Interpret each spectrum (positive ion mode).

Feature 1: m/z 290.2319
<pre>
83.0497 | 12 C5H7O+
99.0444 | 23 C5H7O2+ (loss of C10H25NO2)
109.0651 | 16 C7H9O+ (loss of C8H23NO3)
109.1014 | 13 C8H13+ (loss of C7H19NO4)
123.0442 | 52 C7H7O2+ (loss of C8H25NO2)
123.0820 | 19
125.0962 | 18
127.0755 | 58 C7H11O2+ (loss of C8H21NO2)
133.1013 | 13 C10H13+ (loss of C5H19NO4)
139.0389 | 100
147.0442 | 17
153.0909 | 19 C9H13O2+ (loss of C6H19NO2)
165.0547 | 20
195.1013 | 18
209.1534 | 52 C13H21O2+ (loss of C2H11NO2)
237.1117 | 31
255.1267 | 20
273.1871 | 13
</pre>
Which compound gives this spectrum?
Ion C15H32NO4+, likely [M+H]+ of C15H31NO4; structure open. A better scan would help confirm this. (p = 0.70). Elutes at 2.3 min.

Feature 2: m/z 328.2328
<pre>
87.0446 | 100 C4H7O2+
89.0601 | 28 C4H9O2+
99.0454 | 8
103.0394 | 44 C4H7O3+
103.0767 | 7
116.0720 | 7
123.0440 | 10 C7H7O2+
133.0859 | 22 C6H13O3+ (loss of C8H21NO4)
139.0390 | 17 C7H7O3+ (loss of C7H27NO4)
163.0409 | 7
175.0963 | 32 C8H15O4+ (loss of C6H19NO3)
177.1147 | 7
185.0832 | 7
197.0805 | 11
221.0836 | 8
263.1487 | 13
265.1318 | 7
283.1750 | 30 C12H27O7+ (loss of C2H7N)
</pre>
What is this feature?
Ion C14H34NO7+, likely [M+NH4]+ of C14H30O7; structure open. Class: Organooxygen compounds. (p = 0.75). Elutes at 1.7 min.
Possible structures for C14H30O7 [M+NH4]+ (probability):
- CCOCCOCCOCCOCCOCCOCCO, p=0.30
- 2-[2-[2-[2-(2,2-diethoxyethoxy)ethoxy]ethoxy]ethoxy]ethanol, CCOC(COCCOCCOCCOCCO)OCC, p=0.03
- something else, p=0.67

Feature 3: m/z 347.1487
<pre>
183.0805 | 3
185.0806 | 8 C9H13O4+ (loss of C10H10O2)
211.0752 | 100 C14H11O2+ (loss of C5H12O4)
212.0784 | 18
225.0908 | 13 C15H13O2+ (loss of C4H10O4)
226.0943 | 3
233.0958 | 4
249.0908 | 3
251.1063 | 12 C17H15O2+ (loss of C2H8O4)
253.0856 | 20 C16H13O3+ (loss of C3H10O3)
254.0887 | 4
257.0957 | 7 C19H13O+ (loss of H10O5)
265.1218 | 3
269.1169 | 5 C17H17O3+ (loss of C2H6O3)
275.1062 | 15 C19H15O2+ (loss of H8O4)
276.1095 | 4
293.1169 | 6 C19H17O3+ (loss of 3 H2O)
311.1272 | 9 C19H19O4+ (loss of 2 H2O)
</pre>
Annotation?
Tentatively Oc1ccc2cc1-c1cc(ccc1O)CC(O)C(O)CC(O)C(O)C2 or a related isomer (C19H22O6, [M+H]+). (p = 0.51). Elutes at 1.9 min.
Possible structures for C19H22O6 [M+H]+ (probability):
- Oc1ccc2cc1-c1cc(ccc1O)CC(O)C(O)CC(O)C(O)C2, p=0.35
- Oc1ccc2cc1-c1cc(ccc1O)CC(O)C(O)C(O)CC(O)C2, p=0.11
- something else, p=0.54

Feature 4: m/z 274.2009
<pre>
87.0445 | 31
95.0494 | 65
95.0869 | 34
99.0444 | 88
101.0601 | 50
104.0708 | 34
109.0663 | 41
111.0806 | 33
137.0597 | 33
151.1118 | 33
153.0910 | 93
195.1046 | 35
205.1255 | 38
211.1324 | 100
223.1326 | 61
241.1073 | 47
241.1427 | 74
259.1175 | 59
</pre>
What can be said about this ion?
Tentative composition C14H28NO4+. A better scan would help confirm this. Some main peaks are unassigned, so the spectrum may be mixed. Elutes at 2.0 min.

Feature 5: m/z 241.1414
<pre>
95.0495 | 9 C6H7O+ (loss of C5H15NaO3)
97.0652 | 4 C6H9O+ (loss of C5H13NaO3)
99.0444 | 12 C5H7O2+ (loss of C6H15NaO2)
102.0917 | 7
107.0859 | 4 C8H11+ (loss of C3H11NaO4)
109.0650 | 12 C7H9O+ (loss of C4H13NaO3)
123.0805 | 6
123.1170 | 4 C9H15+ (loss of C2H7NaO4)
135.0805 | 4 C9H11O+ (loss of C2H11NaO3)
149.0961 | 5 C10H13O+ (loss of CH9NaO3)
153.0929 | 4
165.0908 | 5
177.0909 | 5
181.0840 | 19 C8H14NaO3+ (loss of C3H8O)
195.1018 | 4
207.1380 | 5
223.0956 | 6
241.1408 | 100 precursor
</pre>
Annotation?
Tentative composition C11H22NaO4+. A better scan would help confirm this. (p = 0.79). Elutes at 1.7 min.

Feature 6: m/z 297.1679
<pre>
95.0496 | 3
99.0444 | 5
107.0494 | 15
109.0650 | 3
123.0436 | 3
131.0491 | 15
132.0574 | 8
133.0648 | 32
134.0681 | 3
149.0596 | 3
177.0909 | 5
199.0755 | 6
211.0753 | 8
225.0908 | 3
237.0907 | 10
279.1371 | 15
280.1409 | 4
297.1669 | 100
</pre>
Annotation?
Small ions: 109.0650 C7H9O+, 99.0444 C5H7O2+, 95.0496 C6H7O+. No confident formula. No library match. Elutes at 2.3 min.

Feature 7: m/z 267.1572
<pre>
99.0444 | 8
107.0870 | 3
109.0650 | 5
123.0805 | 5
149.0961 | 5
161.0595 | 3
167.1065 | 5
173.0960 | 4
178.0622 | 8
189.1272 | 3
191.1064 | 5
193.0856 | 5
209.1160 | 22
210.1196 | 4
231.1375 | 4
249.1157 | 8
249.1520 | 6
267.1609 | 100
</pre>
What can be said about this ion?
Precursor loses 2 H2O to 231.1375. Small ions: 149.0961 C10H13O+, 99.0444 C5H7O2+. No confident formula. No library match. Elutes at 2.1 min.

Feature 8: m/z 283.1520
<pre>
95.0495 | 5 C6H7O+ (loss of C7H17NaO4)
99.0444 | 8 C5H7O2+ (loss of C8H17NaO3)
109.0650 | 3 C7H9O+ (loss of C6H15NaO4)
123.0805 | 5
125.0598 | 2 C7H9O2+ (loss of C6H15NaO3)
145.1012 | 2 C11H13+ (loss of C2H11NaO5)
159.1166 | 2 C12H15+ (loss of CH9NaO5)
165.0908 | 2 C10H13O2+ (loss of C3H11NaO3)
187.1115 | 3 C13H15O+ (loss of H9NaO4)
189.0908 | 3
205.1220 | 3 C13H17O2+ (loss of H7NaO3)
207.1015 | 3
225.1101 | 5 C10H18NaO4+ (loss of C3H6O)
229.1221 | 3
247.1326 | 8
265.1416 | 29 C13H22NaO4+ (loss of H2O)
266.1449 | 5
283.1513 | 100 precursor
</pre>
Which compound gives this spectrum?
Ion C13H24NaO5+, likely [M+Na]+ of C13H24O5; structure open. A better scan would help confirm this. (p = 0.71). Elutes at 2.2 min.

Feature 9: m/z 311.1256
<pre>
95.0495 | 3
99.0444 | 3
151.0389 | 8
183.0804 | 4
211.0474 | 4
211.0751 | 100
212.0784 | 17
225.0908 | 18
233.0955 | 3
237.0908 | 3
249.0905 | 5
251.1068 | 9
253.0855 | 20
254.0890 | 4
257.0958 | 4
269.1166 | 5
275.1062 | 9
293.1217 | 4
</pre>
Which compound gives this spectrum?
Formula candidates: C11H23N2O6S+, score 0.32. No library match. Elutes at 1.9 min.

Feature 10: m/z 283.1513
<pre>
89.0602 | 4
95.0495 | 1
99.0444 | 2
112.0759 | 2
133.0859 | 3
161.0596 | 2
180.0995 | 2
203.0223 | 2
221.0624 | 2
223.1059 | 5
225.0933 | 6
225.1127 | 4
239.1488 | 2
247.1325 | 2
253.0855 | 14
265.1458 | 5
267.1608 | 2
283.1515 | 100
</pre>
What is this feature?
Tentative composition C13H24NaO5+. A better scan would help confirm this. Elutes at 1.7 min.

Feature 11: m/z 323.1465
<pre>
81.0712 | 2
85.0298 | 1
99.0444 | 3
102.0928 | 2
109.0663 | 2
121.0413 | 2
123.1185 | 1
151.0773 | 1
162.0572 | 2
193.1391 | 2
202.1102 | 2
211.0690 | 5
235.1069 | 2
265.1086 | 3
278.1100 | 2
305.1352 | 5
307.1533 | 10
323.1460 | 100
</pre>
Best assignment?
Tentative composition C15H24NaO6+. Elutes at 2.0 min.

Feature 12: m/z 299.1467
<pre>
81.0341 | 5 C5H5O+
89.0602 | 30 C4H9O2+
99.0444 | 3 C5H7O2+
116.0710 | 4
133.0860 | 18 C6H13O3+ (loss of C7H11NaO3)
175.0053 | 4
177.1122 | 6 C8H17O4+ (loss of C5H7NaO2)
183.1015 | 4 C10H15O3+ (loss of C3H9NaO3)
197.0809 | 8 C10H13O4+ (loss of C3H11NaO2)
218.9951 | 4
241.1044 | 4 C10H18NaO5+ (loss of C3H6O)
251.1290 | 9
263.0913 | 11
281.1059 | 3
281.1403 | 14
282.1433 | 3
283.1748 | 15
299.1459 | 100 precursor
</pre>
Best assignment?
Ion C13H24NaO6+, likely [M+Na]+ of C13H24O6; structure open. A better scan would help confirm this. (p = 0.80). Elutes at 1.7 min.

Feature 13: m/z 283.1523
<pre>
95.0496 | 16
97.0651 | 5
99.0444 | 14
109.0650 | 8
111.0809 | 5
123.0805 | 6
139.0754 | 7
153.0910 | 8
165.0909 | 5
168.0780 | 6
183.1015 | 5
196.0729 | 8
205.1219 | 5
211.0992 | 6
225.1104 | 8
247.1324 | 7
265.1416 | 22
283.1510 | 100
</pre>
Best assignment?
Precursor loses H2O to 265.1416, 2 H2O to 247.1324. Small ions: 111.0809 C7H11O+, 109.0650 C7H9O+, 99.0444 C5H7O2+, 97.0651 C6H9O+. No confident formula. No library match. Elutes at 2.3 min.

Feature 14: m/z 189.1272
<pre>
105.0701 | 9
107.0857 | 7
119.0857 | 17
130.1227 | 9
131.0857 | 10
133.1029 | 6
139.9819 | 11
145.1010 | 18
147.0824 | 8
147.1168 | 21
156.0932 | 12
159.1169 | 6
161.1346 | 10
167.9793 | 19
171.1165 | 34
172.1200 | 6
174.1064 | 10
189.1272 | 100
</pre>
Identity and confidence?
Precursor loses H2O to 171.1165, CH2O to 159.1169, C2H2O to 147.1168. Small ions: 171.1165 C13H15+, 159.1169 C12H15+, 147.1168 C11H15+, 145.1010 C11H13+, 131.0857 C10H11+, 119.0857 C9H11+, 107.0857 C8H11+, 105.0701 C8H9+. No confident formula. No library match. Elutes at 2.0 min.

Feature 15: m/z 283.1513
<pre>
89.0602 | 4 C4H9O2+ (loss of C9H15NaO3)
95.0496 | 5 C6H7O+ (loss of C7H17NaO4)
97.0651 | 2 C6H9O+ (loss of C7H15NaO4)
99.0444 | 11 C5H7O2+ (loss of C8H17NaO3)
107.0859 | 3 C8H11+ (loss of C5H13NaO5)
109.0650 | 4 C7H9O+ (loss of C6H15NaO4)
111.0806 | 4 C7H11O+ (loss of C6H13NaO4)
123.0806 | 3
133.0859 | 3 C6H13O3+ (loss of C7H11NaO2)
165.0908 | 3 C10H13O2+ (loss of C3H11NaO3)
189.0910 | 3
205.1219 | 3 C13H17O2+ (loss of H7NaO3)
207.1013 | 3
225.1100 | 3 C10H18NaO4+ (loss of C3H6O)
247.1325 | 4
265.1460 | 17
266.1451 | 4
283.1510 | 100 precursor
</pre>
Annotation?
Ion C13H24NaO5+, likely [M+Na]+ of C13H24O5; structure open. A better scan would help confirm this. (p = 0.78). Elutes at 1.9 min.

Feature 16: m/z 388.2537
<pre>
87.0445 | 4 C4H7O2+
89.0602 | 100 C4H9O2+ from *CCOCCO
90.0634 | 5
95.0859 | 4
123.0806 | 2
133.0859 | 69 C6H13O3+ from *CCOCCOCCO
134.0893 | 5
149.0959 | 3
177.1120 | 21 C8H17O4+ from *CCOCCOCCOCCO
178.1152 | 2
207.1377 | 3
221.1379 | 3
283.1747 | 3
327.2010 | 3
371.2270 | 29 C16H35O9+ (loss of NH3)
372.2305 | 6
</pre>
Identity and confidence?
[M+NH4]+ of C16H34O9, probably Octaethylene glycol, OCCOCCOCCOCCOCCOCCOCCOCCO. Class: Organooxygen compounds. (p = 0.90). Elutes at 2.0 min.
Possible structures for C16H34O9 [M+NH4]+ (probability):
- Octaethylene glycol, OCCOCCOCCOCCOCCOCCOCCOCCO, p=0.90
- something else, p=0.10

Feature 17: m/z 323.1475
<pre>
87.0445 | 12 C4H7O2+
93.0704 | 3 C7H9+
95.0496 | 4 C6H7O+
99.0444 | 5 C5H7O2+
107.0861 | 3 C8H11+
109.0651 | 4 C7H9O+
111.0819 | 3
121.1028 | 4
123.0820 | 3
135.0802 | 3 C9H11O+ (loss of C6H13NaO5)
149.0961 | 4 C10H13O+ (loss of C5H11NaO5)
167.1066 | 4 C10H15O2+ (loss of C5H9NaO4)
181.0495 | 5 C9H9O4+ (loss of C6H15NaO2)
251.1254 | 3 C12H20NaO4+ (loss of C3H4O2)
265.1090 | 3
305.1408 | 8
307.1520 | 9
323.1462 | 100 precursor
</pre>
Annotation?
Tentative composition C15H24NaO6+. A better scan would help confirm this. (p = 0.81). Elutes at 2.2 min.

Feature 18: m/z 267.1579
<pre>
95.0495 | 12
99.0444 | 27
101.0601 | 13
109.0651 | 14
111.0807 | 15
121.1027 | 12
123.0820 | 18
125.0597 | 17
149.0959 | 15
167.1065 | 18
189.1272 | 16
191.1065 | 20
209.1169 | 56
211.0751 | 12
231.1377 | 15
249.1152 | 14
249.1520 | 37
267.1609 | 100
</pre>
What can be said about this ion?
Precursor loses 2 H2O to 231.1377. Small ions: 125.0597 C7H9O2+, 111.0807 C7H11O+, 109.0651 C7H9O+, 101.0601 C5H9O2+, 99.0444 C5H7O2+, 95.0495 C6H7O+. No confident formula. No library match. Elutes at 2.0 min.

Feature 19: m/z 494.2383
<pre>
85.0288 | 22 C4H5O2+
97.0289 | 9 C5H5O2+
107.0494 | 16 C7H7O+
127.0390 | 8 C6H7O3+
131.0492 | 14 C9H7O+
133.0648 | 41 C9H9O+
145.0493 | 9 C6H9O4+
177.0907 | 16 C11H13O2+
185.0808 | 13 C9H13O4+
211.0752 | 18 C14H11O2+
225.0906 | 12 C15H13O2+
237.0903 | 17 C16H13O2+
267.1566 | 10
279.1375 | 100
280.1409 | 26
297.1479 | 59 C19H21O3+ (loss of C6H15NO6)
298.1514 | 14
437.2354 | 27
</pre>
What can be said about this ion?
Ion C25H36NO9+, likely [M+NH4]+ of C25H32O9; structure open. (p = 0.88). Elutes at 2.2 min.

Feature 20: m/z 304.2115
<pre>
95.0497 | 14 C6H7O+
97.0663 | 16
99.0444 | 35 C5H7O2+
101.0602 | 30 C5H9O2+
109.0662 | 14
123.0822 | 15
125.0963 | 19
137.0598 | 28 C8H9O2+ (loss of C7H21NO3)
139.0388 | 32 C7H7O3+ (loss of C8H23NO2)
143.1068 | 15 C8H15O2+ (loss of C7H15NO3)
149.0959 | 42 C10H13O+ (loss of C5H17NO4)
189.1274 | 15 C13H17O+ (loss of C2H13NO4)
205.1253 | 14
207.1378 | 100 C13H19O2+ (loss of C2H11NO3)
223.1329 | 22 C13H19O3+ (loss of C2H11NO2)
225.1481 | 30 C13H21O3+ (loss of C2H9NO2)
241.1469 | 18
243.1627 | 22
</pre>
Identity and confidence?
Ion C15H30NO5+, likely [M+NH4]+ of C15H26O5; structure open. A better scan would help confirm this. (p = 0.76). Elutes at 2.0 min.

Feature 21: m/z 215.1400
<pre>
81.0704 | 11 C6H9+ (loss of C4H10N2O3)
85.0401 | 15 C3H5N2O+ (loss of C7H14O2)
86.0605 | 31 C4H8NO+ (loss of C6H11NO2)
87.0445 | 23 C4H7O2+ (loss of C6H12N2O)
95.0859 | 25 C7H11+ (loss of C3H8N2O3)
98.0604 | 7 C5H8NO+ (loss of C5H11NO2)
109.1015 | 10 C8H13+ (loss of C2H6N2O3)
111.0807 | 12 C7H11O+ (loss of C3H8N2O2)
127.1117 | 9 C8H15O+ (loss of C2H4N2O2)
130.1226 | 13 C7H16NO+ (loss of C3H3NO2)
139.0753 | 8 C8H11O2+ (loss of C2H8N2O)
154.1225 | 10 C9H16NO+ (loss of CH3NO2)
155.1065 | 92 C9H15O2+ (loss of CH4N2O)
156.1101 | 11
181.0856 | 12
197.1154 | 7
198.1487 | 97
215.1391 | 100 precursor
</pre>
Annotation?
Tentative composition C10H19N2O3+. (p = 0.79). Elutes at 2.0 min.

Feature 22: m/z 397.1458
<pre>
104.1073 | 5
128.0821 | 5
140.0700 | 1
167.0702 | 40 C9H11O3+
168.0762 | 2
169.0858 | 3 C9H13O3+
184.0734 | 6 C9H12O4+•
185.0421 | 4 C6H10NaO5+
185.0804 | 4 C9H13O4+
191.0730 | 2
229.1216 | 3 C15H17O2+ (loss of C2H9NaO7)
234.0860 | 12 C11H15NaO4+•
235.0937 | 15 C11H16NaO4+ (loss of C6H10O5)
236.1008 | 2
313.1119 | 2
333.1382 | 1
345.1335 | 4
397.1454 | 100 precursor
</pre>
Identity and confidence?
Ion C17H26NaO9+, likely [M+Na]+ of C17H26O9; structure open. (p = 0.76). Elutes at 1.8 min.
Possible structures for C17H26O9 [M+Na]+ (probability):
- Dihydrosyringin, COc1cc(CCCO)cc(OC)c1OC1OC(CO)C(O)C(O)C1O, p=0.25
- something else, p=0.75

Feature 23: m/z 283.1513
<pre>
95.0495 | 3 C6H7O+ (loss of C7H17NaO4)
99.0443 | 4 C5H7O2+ (loss of C8H17NaO3)
109.0650 | 2 C7H9O+ (loss of C6H15NaO4)
111.0444 | 1 C6H7O2+ (loss of C7H17NaO3)
119.0856 | 2 C9H11+ (loss of C4H13NaO5)
123.0805 | 3
125.0598 | 2 C7H9O2+ (loss of C6H15NaO3)
145.1010 | 1 C11H13+ (loss of C2H11NaO5)
187.1114 | 1 C13H15O+ (loss of H9NaO4)
193.0858 | 2
199.1114 | 2
205.1219 | 1 C13H17O2+ (loss of H7NaO3)
217.1222 | 2
225.1096 | 3 C10H18NaO4+ (loss of C3H6O)
247.1322 | 4
265.1408 | 29 C13H22NaO4+ (loss of H2O)
266.1445 | 5
283.1509 | 100 precursor
</pre>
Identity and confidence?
Tentative composition C13H24NaO5+. A better scan would help confirm this. (p = 0.81). Elutes at 2.1 min.

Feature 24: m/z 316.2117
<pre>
81.0704 | 5 C6H9+
84.0813 | 4
85.0401 | 6
102.0917 | 100 C5H12NO+
103.0949 | 6
113.0712 | 3
115.0392 | 4 C5H7O3+
116.0708 | 13 C5H10NO2+
123.1170 | 22 C9H15+ (loss of C7H15NO5)
128.1069 | 4
137.0708 | 3
159.0763 | 4
170.0573 | 3
182.0923 | 4
200.1029 | 26
263.0911 | 4
300.1915 | 4
316.2115 | 53 precursor
</pre>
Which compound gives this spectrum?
Ion C16H30NO5+, likely [M+H]+ of C16H29NO5; structure open. (p = 0.85). Elutes at 1.6 min.
Possible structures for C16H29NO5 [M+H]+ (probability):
- COC(=O)CCC(=O)OCCN1C(C)(C)CC(O)CC1(C)C, p=0.13
- something else, p=0.87

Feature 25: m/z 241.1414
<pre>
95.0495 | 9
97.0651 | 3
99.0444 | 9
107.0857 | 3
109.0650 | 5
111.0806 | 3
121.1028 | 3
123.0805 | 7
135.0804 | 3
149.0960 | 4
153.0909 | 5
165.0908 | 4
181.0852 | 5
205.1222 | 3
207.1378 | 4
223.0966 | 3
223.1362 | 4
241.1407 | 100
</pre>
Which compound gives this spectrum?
Small ions: 149.0960 C10H13O+. No confident formula. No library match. Elutes at 1.9 min.

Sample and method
Listed for the study as a whole: Homo sapiens, environmental samples
Acquired on: Orbitrap (Q-Exactive)
Study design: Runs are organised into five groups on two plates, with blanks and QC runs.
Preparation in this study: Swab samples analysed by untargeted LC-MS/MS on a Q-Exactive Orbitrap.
Sample: material: swab
Repository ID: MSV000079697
